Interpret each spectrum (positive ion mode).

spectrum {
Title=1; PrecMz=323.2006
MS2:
#1 79.054 <12> "C6H7+"
#2 81.070 <16> "C6H9+"
#3 93.070 <16> "C7H9+"
#4 95.085 <15> "C7H11+"
#5 105.070 <13> "C8H9+"
#6 119.086 <13> "C9H11+"
#7 129.070 <13> "C10H9+"
#8 181.101 <15> "C14H13+"
#9 195.117 <16> "C15H15+"
#10 207.117 <12> "C16H15+"
#11 209.132 <13> "C16H17+"
#12 263.179 <12> "C20H23+"
#13 305.186 <24>
#14 323.200 <100> "C22H27O2+ precursor"
}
The ion is C22H27O2+. (p = 1.00). tR 4.7 min.

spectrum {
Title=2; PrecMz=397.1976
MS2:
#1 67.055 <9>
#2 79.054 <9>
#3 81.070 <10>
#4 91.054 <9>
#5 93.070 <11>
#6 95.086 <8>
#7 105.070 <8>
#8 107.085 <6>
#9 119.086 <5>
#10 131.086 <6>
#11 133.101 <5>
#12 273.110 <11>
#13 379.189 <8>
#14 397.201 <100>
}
Tentative formulas, best first: C20H33N2O2S2+, score 0.17. Low-mass fragments fit 133.101 C10H13+, 131.086 C10H11+, 119.086 C9H11+, 107.085 C8H11+, 105.070 C8H9+, 95.086 C7H11+, 93.070 C7H9+, 91.054 C7H7+, 81.070 C6H9+, 79.054 C6H7+, 67.055 C5H7+. tR 4.7 min.

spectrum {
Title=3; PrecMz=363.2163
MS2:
#1 67.055 <29> "C5H7+"
#2 69.070 <36> "C5H9+"
#3 79.054 <34> "C6H7+"
#4 81.070 <56> "C6H9+"
#5 83.086 <28> "C6H11+"
#6 93.070 <43> "C7H9+"
#7 95.086 <41> "C7H11+"
#8 105.070 <27> "C8H9+"
#9 107.086 <32> "C8H11+"
#10 119.086 <32> "C9H11+"
#11 131.086 <35> "C10H11+"
#12 327.232 <83>
#13 345.242 <52>
#14 363.214 <100> "C21H31O5+ precursor"
}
The ion is C21H31O5+. (p = 0.92). tR 4.7 min.

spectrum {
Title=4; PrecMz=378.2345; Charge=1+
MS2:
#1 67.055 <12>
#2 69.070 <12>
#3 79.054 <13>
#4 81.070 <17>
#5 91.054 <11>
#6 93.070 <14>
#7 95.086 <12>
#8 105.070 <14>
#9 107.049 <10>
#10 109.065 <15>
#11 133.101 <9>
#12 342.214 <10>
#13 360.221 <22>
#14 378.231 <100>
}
Losses from the precursor: 2 H2O to 342.214. Low-mass fragments fit 133.101 C10H13+, 109.065 C7H9O+, 107.049 C7H7O+, 105.070 C8H9+, 95.086 C7H11+, 93.070 C7H9+, 91.054 C7H7+, 81.070 C6H9+, 79.054 C6H7+, 69.070 C5H9+, 67.055 C5H7+. tR 4.7 min.

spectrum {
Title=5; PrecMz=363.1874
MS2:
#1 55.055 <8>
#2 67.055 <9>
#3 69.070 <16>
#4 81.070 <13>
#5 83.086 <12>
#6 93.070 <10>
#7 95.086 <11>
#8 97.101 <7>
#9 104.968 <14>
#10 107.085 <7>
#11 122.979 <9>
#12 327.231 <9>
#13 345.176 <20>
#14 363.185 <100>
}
Losses from the precursor: H2O to 345.176. Low-mass fragments fit 107.085 C8H11+, 97.101 C7H13+, 95.086 C7H11+, 93.070 C7H9+, 83.086 C6H11+, 81.070 C6H9+, 69.070 C5H9+, 67.055 C5H7+, 55.055 C4H7+. tR 4.8 min.

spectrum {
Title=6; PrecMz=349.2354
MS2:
#1 67.055 <52> "C5H7+"
#2 71.049 <100> "C4H7O+"
#3 79.054 <31> "C6H7+"
#4 81.070 <53> "C6H9+"
#5 83.049 <40> "C5H7O+"
#6 91.054 <32> "C7H7+"
#7 93.070 <41> "C7H9+"
#8 95.049 <34> "C6H7O+"
#9 95.086 <44> "C7H11+"
#10 105.070 <38> "C8H9+"
#11 109.065 <32> "C7H9O+"
#12 113.060 <98> "C6H9O2+"
#13 133.101 <49> "C10H13+"
#14 135.080 <41> "C9H11O+"
}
Tentative composition C21H33O4+. (p = 0.80). tR 4.8 min.

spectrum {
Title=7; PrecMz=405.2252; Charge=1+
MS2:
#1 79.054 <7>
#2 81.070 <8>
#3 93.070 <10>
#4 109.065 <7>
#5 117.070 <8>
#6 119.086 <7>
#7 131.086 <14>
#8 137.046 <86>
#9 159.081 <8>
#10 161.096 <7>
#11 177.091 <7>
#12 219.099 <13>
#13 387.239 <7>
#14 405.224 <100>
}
Tentative composition C21H34NaO6+. Another ion of the same compound would help confirm this. tR 4.8 min.

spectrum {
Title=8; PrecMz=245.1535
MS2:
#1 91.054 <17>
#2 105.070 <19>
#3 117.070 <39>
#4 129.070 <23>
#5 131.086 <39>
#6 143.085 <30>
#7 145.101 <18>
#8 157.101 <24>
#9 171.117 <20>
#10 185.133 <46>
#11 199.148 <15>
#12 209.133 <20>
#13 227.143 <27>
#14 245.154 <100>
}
Losses from the precursor: H2O to 227.143, 2 H2O to 209.133, CH2O2 to 199.148, C2H4O2 to 185.133. Low-mass fragments fit 171.117 C13H15+, 157.101 C12H13+, 145.101 C11H13+, 143.085 C11H11+, 131.086 C10H11+, 129.070 C10H9+, 117.070 C9H9+, 105.070 C8H9+, 91.054 C7H7+. tR 4.9 min.

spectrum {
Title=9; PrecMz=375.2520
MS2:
#1 79.054 <56> "C6H7+"
#2 81.070 <63> "C6H9+"
#3 91.054 <51> "C7H7+"
#4 93.070 <59> "C7H9+"
#5 95.085 <41> "C7H11+"
#6 105.070 <54> "C8H9+"
#7 107.049 <40> "C7H7O+"
#8 107.086 <42> "C8H11+"
#9 109.065 <41> "C7H9O+"
#10 119.085 <48> "C9H11+"
#11 129.055 <74> "C6H9O3+"
#12 131.085 <50> "C10H11+"
#13 145.101 <37> "C11H13+"
#14 357.204 <100>
}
The ion is C23H35O4+. (p = 1.00). tR 4.9 min.

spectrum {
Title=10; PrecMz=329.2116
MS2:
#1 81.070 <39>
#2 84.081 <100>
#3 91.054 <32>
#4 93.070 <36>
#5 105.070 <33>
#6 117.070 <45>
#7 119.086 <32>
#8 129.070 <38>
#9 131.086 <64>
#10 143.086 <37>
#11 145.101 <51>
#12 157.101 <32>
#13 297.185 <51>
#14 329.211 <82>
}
Losses from the precursor: CH4O to 297.185. Low-mass fragments fit 157.101 C12H13+, 145.101 C11H13+, 143.086 C11H11+, 131.086 C10H11+, 129.070 C10H9+, 119.086 C9H11+, 117.070 C9H9+, 105.070 C8H9+, 93.070 C7H9+, 91.054 C7H7+, 84.081 C5H10N+, 81.070 C6H9+. tR 4.9 min.

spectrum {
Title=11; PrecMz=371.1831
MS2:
#1 79.054 <15> "C6H7+"
#2 81.070 <25> "C6H9+"
#3 91.054 <14> "C7H7+"
#4 93.070 <18> "C7H9+"
#5 105.070 <15> "C8H9+"
#6 109.065 <21> "C7H9O+"
#7 119.085 <13> "C9H11+"
#8 129.070 <12> "C10H9+"
#9 131.085 <13> "C10H11+"
#10 137.046 <13>
#11 143.086 <12> "C11H11+"
#12 147.080 <12> "C10H11O+"
#13 232.071 <16> "C11H13NaO4+•"
#14 371.182 <100> "C20H28NaO5+ precursor"
}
Tentative composition C20H28NaO5+. (p = 0.64). tR 4.9 min.

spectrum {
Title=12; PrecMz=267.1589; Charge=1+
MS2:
#1 55.055 <40> "C4H7+"
#2 67.055 <54> "C5H7+"
#3 79.054 <43> "C6H7+"
#4 81.070 <71> "C6H9+"
#5 83.049 <65> "C5H7O+"
#6 93.070 <68> "C7H9+"
#7 95.086 <66> "C7H11+"
#8 107.086 <58> "C8H11+"
#9 119.086 <41> "C9H11+"
#10 121.101 <47> "C9H13+"
#11 123.044 <70> "C7H7O2+"
#12 133.101 <53> "C10H13+"
#13 249.185 <100>
#14 253.144 <39> "C14H21O4+"
}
The ion is C15H23O4+. This scan alone may not settle the call. (p = 0.93). tR 4.9 min.

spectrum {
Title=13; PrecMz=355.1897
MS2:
#1 81.070 <44> "C6H9+"
#2 98.060 <31>
#3 105.070 <23> "C8H9+"
#4 107.086 <25> "C8H11+"
#5 109.065 <43> "C7H9O+"
#6 119.085 <24> "C9H11+"
#7 124.076 <45>
#8 131.086 <28> "C10H11+"
#9 157.101 <25> "C12H13+"
#10 159.117 <58> "C12H15+"
#11 185.132 <57> "C14H17+"
#12 323.201 <43>
#13 337.179 <33> "C22H25O3+"
#14 355.188 <100> "C22H27O4+ precursor"
}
Tentative composition C22H27O4+. (p = 0.55). tR 4.9 min.

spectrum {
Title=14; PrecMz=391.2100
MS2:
#1 67.055 <40> "C5H7+"
#2 79.054 <45> "C6H7+"
#3 81.070 <80> "C6H9+"
#4 91.054 <48> "C7H7+"
#5 93.070 <54> "C7H9+"
#6 95.086 <59> "C7H11+"
#7 105.070 <41> "C8H9+"
#8 107.049 <47> "C7H7O+"
#9 109.065 <77> "C7H9O+"
#10 119.086 <50> "C9H11+"
#11 131.085 <51> "C10H11+"
#12 161.096 <44> "C11H13O+"
#13 329.209 <58> "C19H30NaO3+"
#14 391.209 <100> "C20H32NaO6+ precursor"
}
Likely formula C20H32O6 ([M+Na]+, ion C20H32NaO6+). (p = 0.72). tR 5.0 min.

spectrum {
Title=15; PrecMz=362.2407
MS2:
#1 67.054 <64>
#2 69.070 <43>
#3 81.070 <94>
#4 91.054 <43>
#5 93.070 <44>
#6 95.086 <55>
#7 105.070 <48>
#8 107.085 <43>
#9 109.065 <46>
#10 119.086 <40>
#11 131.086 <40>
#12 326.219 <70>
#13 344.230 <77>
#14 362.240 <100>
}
Likely formula C22H32O4 ([M+H]+, ion C22H33O4+). The selected precursor is its M+1 isotope peak. (p = 0.77). tR 5.0 min.

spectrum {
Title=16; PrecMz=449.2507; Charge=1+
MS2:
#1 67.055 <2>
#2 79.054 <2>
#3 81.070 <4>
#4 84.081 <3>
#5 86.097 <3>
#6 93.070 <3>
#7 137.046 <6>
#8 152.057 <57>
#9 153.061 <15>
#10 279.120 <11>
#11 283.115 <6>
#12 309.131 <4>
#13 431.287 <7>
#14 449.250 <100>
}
Tentative composition C23H38NaO7+. This scan alone may not settle the call. tR 5.0 min.

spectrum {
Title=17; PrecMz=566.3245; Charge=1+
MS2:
#1 60.081 <4>
#2 86.096 <16> "C5H12N+"
#3 104.107 <25> "C5H14NO+"
#4 125.000 <7> "C2H6O4P+"
#5 184.073 <100> "C5H15NO4P+"
}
A weak lead: PC 22:5, C30H50NO8P, [M+H-H2O]+. (p = 0.51). tR 5.0 min.

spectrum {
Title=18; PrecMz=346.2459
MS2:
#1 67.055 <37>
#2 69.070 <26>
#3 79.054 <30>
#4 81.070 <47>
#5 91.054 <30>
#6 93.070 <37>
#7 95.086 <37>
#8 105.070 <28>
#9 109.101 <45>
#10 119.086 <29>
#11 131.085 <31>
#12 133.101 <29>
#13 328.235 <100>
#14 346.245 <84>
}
The ion is C22H33O3+. The selected precursor is its M+1 isotope peak. (p = 0.92). tR 5.0 min.

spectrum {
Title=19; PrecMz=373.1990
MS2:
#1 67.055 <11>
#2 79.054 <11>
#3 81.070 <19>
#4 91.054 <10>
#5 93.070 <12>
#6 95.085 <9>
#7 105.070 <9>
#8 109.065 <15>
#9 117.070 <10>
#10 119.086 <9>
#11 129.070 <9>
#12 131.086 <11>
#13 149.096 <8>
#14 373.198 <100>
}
Tentative formulas, best first: C15H34O8P+, score 0.53; C20H30NaO5+, score 0.16. If right, neutral C15H33O8P, [M+H]+. Under C15H34O8P+: main product ions: 149.096 C10H13O+, 131.086 C10H11+, 129.070 C10H9+, 119.086 C9H11+, 117.070 C9H9+, 109.065 C7H9O+, 105.070 C8H9+, 95.085 C7H11+, 93.070 C7H9+, 91.054 C7H7+, 81.070 C6H9+, 79.054 C6H7+, 67.055 C5H7+. tR 5.0 min.

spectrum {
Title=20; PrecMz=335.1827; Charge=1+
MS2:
#1 67.055 <5> "C5H7+"
#2 69.070 <4> "C5H9+"
#3 81.070 <6> "C6H9+"
#4 93.070 <6> "C7H9+"
#5 95.086 <4> "C7H11+"
#6 107.049 <4> "C7H7O+"
#7 107.085 <4> "C8H11+"
#8 109.101 <28> "C8H13+"
#9 119.086 <4> "C9H11+"
#10 121.101 <4> "C9H13+"
#11 149.096 <5> "C10H13O+"
#12 191.143 <4> "C13H19O+"
#13 317.211 <6>
#14 335.184 <100> "C17H28NaO5+ precursor"
}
Likely formula C17H28O5 ([M+Na]+, ion C17H28NaO5+). (p = 0.72). tR 5.0 min.

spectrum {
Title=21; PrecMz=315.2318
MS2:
#1 67.055 <40> "C5H7+"
#2 79.054 <40> "C6H7+"
#3 81.070 <47> "C6H9+"
#4 93.070 <43> "C7H9+"
#5 105.070 <43> "C8H9+"
#6 117.070 <57> "C9H9+"
#7 129.070 <45> "C10H9+"
#8 131.085 <69> "C10H11+"
#9 143.085 <47> "C11H11+"
#10 145.101 <52> "C11H13+"
#11 157.101 <47> "C12H13+"
#12 171.117 <43> "C13H15+"
#13 297.185 <79>
#14 315.232 <100> "C21H31O2+ precursor"
}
The ion is C21H31O2+. (p = 0.92). tR 5.1 min.

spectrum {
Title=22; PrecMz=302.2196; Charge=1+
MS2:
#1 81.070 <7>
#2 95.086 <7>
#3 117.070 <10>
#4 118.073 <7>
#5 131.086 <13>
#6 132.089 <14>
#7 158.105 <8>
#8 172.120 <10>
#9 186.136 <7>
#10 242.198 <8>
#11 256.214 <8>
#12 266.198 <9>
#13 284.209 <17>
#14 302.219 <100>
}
The ion is C20H29O2+. The selected precursor is its M+1 isotope peak. tR 5.1 min.

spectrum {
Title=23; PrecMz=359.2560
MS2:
#1 67.055 <63> "C5H7+"
#2 79.054 <69> "C6H7+"
#3 81.070 <93> "C6H9+"
#4 91.054 <65> "C7H7+"
#5 93.070 <75> "C7H9+"
#6 95.085 <65> "C7H11+"
#7 105.070 <67> "C8H9+"
#8 117.070 <71> "C9H9+"
#9 119.085 <62> "C9H11+"
#10 129.070 <63> "C10H9+"
#11 131.085 <92> "C10H11+"
#12 143.085 <63> "C11H11+"
#13 145.101 <65> "C11H13+"
#14 341.210 <100>
}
Tentative composition C23H35O3+. (p = 0.80). tR 5.1 min.

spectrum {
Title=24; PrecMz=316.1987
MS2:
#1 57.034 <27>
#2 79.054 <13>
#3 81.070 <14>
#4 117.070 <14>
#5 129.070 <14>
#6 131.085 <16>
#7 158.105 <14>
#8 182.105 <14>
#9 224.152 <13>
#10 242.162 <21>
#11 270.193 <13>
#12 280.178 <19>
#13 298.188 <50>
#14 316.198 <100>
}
The ion is C20H27O3+. The selected precursor is its M+1 isotope peak. tR 5.2 min.

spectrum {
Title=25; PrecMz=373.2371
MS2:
#1 79.054 <58> "C6H7+"
#2 81.070 <100> "C6H9+"
#3 91.054 <49> "C7H7+"
#4 93.070 <66> "C7H9+"
#5 95.086 <57> "C7H11+"
#6 105.070 <55> "C8H9+"
#7 107.049 <52> "C7H7O+"
#8 107.086 <48> "C8H11+"
#9 109.065 <92> "C7H9O+"
#10 117.070 <53> "C9H9+"
#11 119.086 <48> "C9H11+"
#12 131.086 <56> "C10H11+"
#13 137.046 <79>
#14 373.235 <52> "C23H33O4+ precursor"
}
Likely formula C23H32O4 ([M+H]+, ion C23H33O4+). (p = 0.77). tR 5.2 min.
Structure candidates for C23H32O4 [M+H]+, most likely first: Prorenoate, CC12CCC(=O)C=C1C1CC1C1C2CCC2(C)C1CCC2(O)CCC(=O)O: 0.08; CCC=CCC(O)C=CC=CCC=CC=CC(C=O)CC=CCCOC=O: 0.06; something else: 0.86

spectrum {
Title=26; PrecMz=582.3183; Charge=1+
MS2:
#1 60.081 <8> "C3H10N+"
#2 86.096 <26> "C5H12N+"
#3 104.107 <100> "C5H14NO+"
#4 125.000 <8> "C2H6O4P+"
#5 184.073 <100> "C5H15NO4P+"
#6 582.316 <4> "C30H49NO8P+ precursor"
}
Tentative composition C30H49NO8P+. Likely class: Glycerophospholipids. (p = 0.76). tR 5.2 min.

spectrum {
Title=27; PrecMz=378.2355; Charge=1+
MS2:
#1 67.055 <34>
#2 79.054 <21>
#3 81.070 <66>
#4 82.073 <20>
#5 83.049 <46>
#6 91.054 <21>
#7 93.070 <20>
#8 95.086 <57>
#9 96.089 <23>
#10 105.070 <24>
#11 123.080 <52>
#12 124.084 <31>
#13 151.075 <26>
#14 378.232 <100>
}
Tentative composition C22H33O5+. The selected precursor is its M+1 isotope peak. (p = 0.80). tR 5.2 min.

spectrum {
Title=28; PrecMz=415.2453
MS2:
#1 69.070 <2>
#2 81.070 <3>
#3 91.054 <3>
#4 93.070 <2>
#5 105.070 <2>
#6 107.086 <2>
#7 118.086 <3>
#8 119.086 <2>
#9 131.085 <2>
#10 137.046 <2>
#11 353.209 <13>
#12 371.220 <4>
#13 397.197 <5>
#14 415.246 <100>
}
Low-mass fragments fit 137.046 C5H5N4O+, 131.085 C10H11+, 119.086 C9H11+, 118.086 C5H12NO2+, 107.086 C8H11+, 105.070 C8H9+, 93.070 C7H9+, 91.054 C7H7+, 81.070 C6H9+, 69.070 C5H9+. tR 5.2 min.

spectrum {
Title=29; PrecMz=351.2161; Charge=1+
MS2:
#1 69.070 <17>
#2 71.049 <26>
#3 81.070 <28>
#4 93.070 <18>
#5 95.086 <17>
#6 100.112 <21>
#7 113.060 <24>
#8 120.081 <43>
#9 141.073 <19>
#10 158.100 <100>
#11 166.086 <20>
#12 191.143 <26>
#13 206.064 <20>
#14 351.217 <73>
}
Low-mass fragments fit 120.081 C8H10N+, 113.060 C6H9O2+, 100.112 C6H14N+, 95.086 C7H11+, 93.070 C7H9+, 81.070 C6H9+, 71.049 C4H7O+, 69.070 C5H9+. tR 5.2 min.

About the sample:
Source given for the study: environmental samples
Mass spectrometer: Q Exactive
Study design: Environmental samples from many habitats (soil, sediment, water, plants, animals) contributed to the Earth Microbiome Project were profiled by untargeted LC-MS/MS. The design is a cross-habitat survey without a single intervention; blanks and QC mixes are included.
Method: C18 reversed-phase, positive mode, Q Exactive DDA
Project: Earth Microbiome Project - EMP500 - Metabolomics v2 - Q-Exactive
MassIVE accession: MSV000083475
